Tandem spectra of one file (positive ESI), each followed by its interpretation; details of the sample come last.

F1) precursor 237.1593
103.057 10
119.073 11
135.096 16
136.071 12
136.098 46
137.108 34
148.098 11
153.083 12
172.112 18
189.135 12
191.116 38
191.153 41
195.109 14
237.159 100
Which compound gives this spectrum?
Tentative composition C13H21N2O2+. Retention 175 s.

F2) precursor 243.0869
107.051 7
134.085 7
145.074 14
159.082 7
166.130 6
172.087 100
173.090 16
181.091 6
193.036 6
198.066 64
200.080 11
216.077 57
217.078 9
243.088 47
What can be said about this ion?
[M+H]+ of C12H10N4O2, probably lumichrome, Cc1cc2nc3[nH]c(=O)[nH]c(=O)c3nc2cc1C. A better scan would help confirm this. Retention 200 s.
Ranked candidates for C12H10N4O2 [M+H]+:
- lumichrome, Cc1cc2nc3[nH]c(=O)[nH]c(=O)c3nc2cc1C (0.83)
- something else (0.17)

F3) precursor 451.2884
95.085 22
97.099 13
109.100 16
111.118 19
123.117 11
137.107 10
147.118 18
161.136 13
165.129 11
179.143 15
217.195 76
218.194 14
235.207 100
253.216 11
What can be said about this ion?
By mass alone: 165.129 C11H17O+, 111.118 C8H15+. Retention 240 s.

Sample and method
Source: Bacillus subtilis
Mass spectrometer: maXis
Study design: Bacillus subtilis EA-CB0015 morphotype strains (ML, S, T, and the combined MLDT) were compared with the wild type. Intracellular and extracellular methanol-water extracts were profiled by LC-MS/MS to see how metabolite profiles differ between morphotypes.
Genotype: morphotype T
Strain: EA-CB0015
Study: Morphotypes of Bacillus subtilis EA-CB0015
MassIVE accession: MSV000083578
